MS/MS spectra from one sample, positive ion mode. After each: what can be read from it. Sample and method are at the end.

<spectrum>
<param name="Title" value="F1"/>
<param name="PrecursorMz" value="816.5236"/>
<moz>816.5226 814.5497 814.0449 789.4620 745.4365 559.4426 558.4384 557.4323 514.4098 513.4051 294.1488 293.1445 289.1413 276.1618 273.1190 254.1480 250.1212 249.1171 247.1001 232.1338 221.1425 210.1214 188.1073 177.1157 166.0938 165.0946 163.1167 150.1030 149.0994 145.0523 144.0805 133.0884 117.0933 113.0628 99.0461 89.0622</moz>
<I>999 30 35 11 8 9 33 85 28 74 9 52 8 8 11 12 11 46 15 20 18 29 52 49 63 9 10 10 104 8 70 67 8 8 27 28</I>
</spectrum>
Small ions: 117.0933 C6H13O2+, 99.0461 C5H7O2+. tR 9.9 min.

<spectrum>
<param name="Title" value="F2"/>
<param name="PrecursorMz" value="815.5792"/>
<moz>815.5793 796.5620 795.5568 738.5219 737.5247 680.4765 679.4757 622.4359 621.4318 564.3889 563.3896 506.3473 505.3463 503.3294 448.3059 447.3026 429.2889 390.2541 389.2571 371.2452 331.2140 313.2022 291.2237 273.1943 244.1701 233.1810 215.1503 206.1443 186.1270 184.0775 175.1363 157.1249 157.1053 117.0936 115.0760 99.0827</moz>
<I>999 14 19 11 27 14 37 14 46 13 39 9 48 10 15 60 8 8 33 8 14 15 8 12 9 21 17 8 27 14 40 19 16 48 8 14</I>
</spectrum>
Small ions: 157.1249 C9H17O2+, 99.0827 C6H11O+. tR 9.8 min.

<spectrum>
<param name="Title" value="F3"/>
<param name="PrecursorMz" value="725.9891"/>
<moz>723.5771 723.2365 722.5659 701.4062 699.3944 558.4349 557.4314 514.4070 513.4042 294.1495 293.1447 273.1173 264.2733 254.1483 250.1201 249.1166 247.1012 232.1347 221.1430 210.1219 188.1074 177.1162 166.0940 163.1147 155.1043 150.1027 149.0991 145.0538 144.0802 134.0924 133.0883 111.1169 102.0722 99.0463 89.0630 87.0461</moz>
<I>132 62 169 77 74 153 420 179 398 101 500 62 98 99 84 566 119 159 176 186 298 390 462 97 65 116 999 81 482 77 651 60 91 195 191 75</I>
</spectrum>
Small ions: 111.1169 C8H15+, 99.0463 C5H7O2+, 87.0461 C4H7O2+. tR 10.0 min.

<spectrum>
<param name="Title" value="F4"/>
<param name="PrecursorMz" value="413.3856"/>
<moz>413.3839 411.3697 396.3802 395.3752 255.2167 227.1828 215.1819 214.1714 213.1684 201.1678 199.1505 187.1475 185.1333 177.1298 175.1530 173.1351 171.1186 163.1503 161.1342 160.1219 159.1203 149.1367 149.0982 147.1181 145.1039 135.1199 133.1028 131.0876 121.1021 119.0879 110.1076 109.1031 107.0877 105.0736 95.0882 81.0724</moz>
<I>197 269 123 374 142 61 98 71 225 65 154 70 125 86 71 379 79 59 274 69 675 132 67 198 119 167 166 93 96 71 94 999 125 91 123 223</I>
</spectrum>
Neutral losses: H2O to 395.3752. Small ions: 163.1503 C12H19+, 109.1031 C8H13+, 107.0877 C8H11+. tR 9.3 min.

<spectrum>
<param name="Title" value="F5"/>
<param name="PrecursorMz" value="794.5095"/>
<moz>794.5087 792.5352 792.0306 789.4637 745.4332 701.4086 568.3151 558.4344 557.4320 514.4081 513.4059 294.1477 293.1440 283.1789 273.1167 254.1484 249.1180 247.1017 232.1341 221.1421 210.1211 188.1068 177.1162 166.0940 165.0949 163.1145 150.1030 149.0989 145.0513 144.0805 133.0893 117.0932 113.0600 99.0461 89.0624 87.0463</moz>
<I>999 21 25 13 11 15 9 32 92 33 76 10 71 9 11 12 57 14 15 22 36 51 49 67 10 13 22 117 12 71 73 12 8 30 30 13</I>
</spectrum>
Small ions: 117.0932 C6H13O2+, 99.0461 C5H7O2+, 87.0463 C4H7O2+. tR 10.0 min.

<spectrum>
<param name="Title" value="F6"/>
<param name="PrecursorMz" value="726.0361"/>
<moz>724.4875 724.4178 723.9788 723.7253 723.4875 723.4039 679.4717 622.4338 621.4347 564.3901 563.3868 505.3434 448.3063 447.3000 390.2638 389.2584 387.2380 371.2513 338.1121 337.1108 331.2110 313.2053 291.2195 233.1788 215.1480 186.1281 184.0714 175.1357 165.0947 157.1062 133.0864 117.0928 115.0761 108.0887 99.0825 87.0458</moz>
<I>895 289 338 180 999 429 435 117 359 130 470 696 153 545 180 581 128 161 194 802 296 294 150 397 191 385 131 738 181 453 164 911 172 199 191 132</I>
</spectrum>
Small ions: 99.0825 C6H11O+, 87.0458 C4H7O2+. tR 9.3 min.

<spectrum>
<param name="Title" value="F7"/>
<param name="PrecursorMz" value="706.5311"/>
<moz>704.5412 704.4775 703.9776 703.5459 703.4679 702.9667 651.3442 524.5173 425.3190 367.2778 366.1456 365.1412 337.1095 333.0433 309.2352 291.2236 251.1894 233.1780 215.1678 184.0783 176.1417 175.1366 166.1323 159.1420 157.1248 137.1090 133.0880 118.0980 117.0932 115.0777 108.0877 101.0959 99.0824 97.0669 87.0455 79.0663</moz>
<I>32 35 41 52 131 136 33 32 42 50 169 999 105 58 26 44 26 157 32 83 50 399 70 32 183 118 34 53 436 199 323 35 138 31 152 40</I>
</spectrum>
Small ions: 157.1248 C9H17O2+, 137.1090 C8H13N2+, 117.0932 C6H13O2+, 115.0777 C6H11O2+, 87.0455 C4H7O2+. tR 9.3 min.

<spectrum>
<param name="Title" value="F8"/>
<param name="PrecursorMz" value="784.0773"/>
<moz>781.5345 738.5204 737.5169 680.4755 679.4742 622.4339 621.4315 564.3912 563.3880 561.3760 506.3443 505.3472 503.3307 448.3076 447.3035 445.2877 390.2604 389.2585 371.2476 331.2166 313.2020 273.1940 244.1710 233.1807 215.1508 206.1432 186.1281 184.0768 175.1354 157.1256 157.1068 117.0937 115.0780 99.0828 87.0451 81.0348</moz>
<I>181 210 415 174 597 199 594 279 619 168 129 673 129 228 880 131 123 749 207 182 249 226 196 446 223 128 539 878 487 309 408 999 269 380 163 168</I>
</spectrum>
Small ions: 99.0828 C6H11O+, 87.0451 C4H7O2+. tR 9.7 min.

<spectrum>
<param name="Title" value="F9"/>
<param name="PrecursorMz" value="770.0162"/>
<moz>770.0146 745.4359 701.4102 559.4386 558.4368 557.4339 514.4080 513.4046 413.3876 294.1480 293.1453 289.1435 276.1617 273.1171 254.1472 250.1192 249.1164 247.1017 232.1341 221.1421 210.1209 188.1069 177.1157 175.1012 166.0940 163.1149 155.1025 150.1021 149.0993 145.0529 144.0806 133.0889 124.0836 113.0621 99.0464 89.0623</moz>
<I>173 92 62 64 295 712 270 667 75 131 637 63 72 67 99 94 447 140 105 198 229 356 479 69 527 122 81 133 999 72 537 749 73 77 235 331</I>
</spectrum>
Small ions: 113.0621 C6H9O2+, 99.0464 C5H7O2+. tR 10.0 min.

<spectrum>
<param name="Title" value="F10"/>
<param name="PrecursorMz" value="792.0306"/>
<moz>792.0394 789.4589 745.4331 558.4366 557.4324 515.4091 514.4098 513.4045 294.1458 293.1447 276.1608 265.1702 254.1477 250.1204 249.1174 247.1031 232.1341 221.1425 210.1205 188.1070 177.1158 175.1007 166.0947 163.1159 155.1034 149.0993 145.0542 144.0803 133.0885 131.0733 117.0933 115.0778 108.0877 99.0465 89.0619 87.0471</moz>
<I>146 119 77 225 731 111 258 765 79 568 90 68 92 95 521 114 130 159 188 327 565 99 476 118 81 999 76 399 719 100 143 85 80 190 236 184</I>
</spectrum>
Small ions: 117.0933 C6H13O2+, 115.0778 C6H11O2+, 89.0619 C4H9O2+. Often a marker: 89.0619 (polyethylene glycol unit); isomers are possible. tR 10.0 min.

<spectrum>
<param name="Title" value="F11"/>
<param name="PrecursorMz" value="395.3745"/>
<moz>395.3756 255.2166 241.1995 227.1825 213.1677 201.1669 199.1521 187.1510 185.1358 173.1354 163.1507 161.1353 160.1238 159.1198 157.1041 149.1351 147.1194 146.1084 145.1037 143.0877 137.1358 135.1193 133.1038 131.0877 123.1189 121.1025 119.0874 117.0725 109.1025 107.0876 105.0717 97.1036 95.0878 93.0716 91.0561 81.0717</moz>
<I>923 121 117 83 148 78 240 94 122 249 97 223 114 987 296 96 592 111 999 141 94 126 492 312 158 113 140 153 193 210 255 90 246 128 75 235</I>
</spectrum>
Small ions: 163.1507 C12H19+, 149.1351 C11H17+, 135.1193 C10H15+, 123.1189 C9H15+, 121.1025 C9H13+, 109.1025 C8H13+, 107.0876 C8H11+, 97.1036 C7H13+, 95.0878 C7H11+, 93.0716 C7H9+, 81.0717 C6H9+. tR 9.2 min.

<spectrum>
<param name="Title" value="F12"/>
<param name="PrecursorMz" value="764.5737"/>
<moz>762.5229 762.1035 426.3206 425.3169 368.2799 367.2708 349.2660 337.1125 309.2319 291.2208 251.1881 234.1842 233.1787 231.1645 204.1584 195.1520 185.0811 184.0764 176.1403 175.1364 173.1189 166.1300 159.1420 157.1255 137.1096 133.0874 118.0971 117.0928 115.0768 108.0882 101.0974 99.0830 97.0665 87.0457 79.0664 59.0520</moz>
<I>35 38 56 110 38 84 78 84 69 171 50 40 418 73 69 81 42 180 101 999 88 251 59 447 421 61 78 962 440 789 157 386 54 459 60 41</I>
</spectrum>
Small ions: 137.1096 C8H13N2+, 87.0457 C4H7O2+. tR 9.6 min.

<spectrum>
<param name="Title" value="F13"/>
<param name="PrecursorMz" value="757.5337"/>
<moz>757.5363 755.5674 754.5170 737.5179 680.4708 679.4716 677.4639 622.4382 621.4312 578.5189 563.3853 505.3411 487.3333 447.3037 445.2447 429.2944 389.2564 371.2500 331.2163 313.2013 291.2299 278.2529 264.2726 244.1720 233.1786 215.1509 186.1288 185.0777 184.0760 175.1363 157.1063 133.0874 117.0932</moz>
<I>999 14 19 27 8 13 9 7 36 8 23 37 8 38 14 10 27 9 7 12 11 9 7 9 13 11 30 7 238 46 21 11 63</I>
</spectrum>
Tentative composition C42H75N2NaO6P+. Another ion of the same compound would help confirm this. Estimated probability 0.76. tR 9.4 min.
Annotated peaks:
  117.0932 = C6H13O2+
  186.1288 = C13H16N+
  215.1509 = C12H20N2Na+
  757.5363 = precursor

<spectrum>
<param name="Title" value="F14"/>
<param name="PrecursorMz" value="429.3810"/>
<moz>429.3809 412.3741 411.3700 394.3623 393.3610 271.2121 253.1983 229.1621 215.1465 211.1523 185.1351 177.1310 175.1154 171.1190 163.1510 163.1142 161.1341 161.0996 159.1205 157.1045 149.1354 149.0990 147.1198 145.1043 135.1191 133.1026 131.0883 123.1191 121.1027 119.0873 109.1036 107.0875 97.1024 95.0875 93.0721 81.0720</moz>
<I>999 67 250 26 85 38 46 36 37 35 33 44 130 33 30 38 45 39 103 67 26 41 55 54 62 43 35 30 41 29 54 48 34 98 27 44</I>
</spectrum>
Neutral losses: H2O to 411.3700, 2 H2O to 393.3610. Small ions: 135.1191 C10H15+, 123.1191 C9H15+, 121.1027 C9H13+, 109.1036 C8H13+, 107.0875 C8H11+, 97.1024 C7H13+, 95.0875 C7H11+, 93.0721 C7H9+, 81.0720 C6H9+. tR 9.4 min.

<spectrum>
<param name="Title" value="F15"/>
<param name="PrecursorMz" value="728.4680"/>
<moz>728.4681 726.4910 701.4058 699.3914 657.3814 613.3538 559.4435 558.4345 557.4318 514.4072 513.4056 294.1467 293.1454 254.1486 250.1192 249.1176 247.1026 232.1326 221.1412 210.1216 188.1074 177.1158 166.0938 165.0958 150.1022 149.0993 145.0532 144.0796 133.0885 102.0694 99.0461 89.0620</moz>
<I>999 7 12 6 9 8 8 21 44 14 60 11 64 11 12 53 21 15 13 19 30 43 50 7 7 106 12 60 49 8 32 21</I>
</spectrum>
Small ions: 99.0461 C5H7O2+, 89.0620 C4H9O2+. Often a marker: 89.0620 (polyethylene glycol unit); isomers are possible. tR 10.0 min.

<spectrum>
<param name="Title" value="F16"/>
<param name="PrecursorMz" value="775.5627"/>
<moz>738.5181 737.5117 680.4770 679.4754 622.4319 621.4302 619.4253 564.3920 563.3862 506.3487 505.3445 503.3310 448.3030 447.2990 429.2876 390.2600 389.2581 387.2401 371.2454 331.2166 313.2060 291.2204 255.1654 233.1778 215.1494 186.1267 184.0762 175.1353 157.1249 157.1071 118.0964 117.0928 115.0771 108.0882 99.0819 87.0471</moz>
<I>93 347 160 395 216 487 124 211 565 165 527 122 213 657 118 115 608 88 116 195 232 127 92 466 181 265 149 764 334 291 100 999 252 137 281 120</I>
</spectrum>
Small ions: 157.1249 C9H17O2+. tR 9.6 min.

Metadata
Species: Homo sapiens
Acquired on: maXis
Preparation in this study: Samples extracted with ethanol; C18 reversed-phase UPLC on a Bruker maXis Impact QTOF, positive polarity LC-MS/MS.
Material: feces
Clinical group: healthy late preterm infant
Method: C18 RP-UPLC maXis Impact positive mode
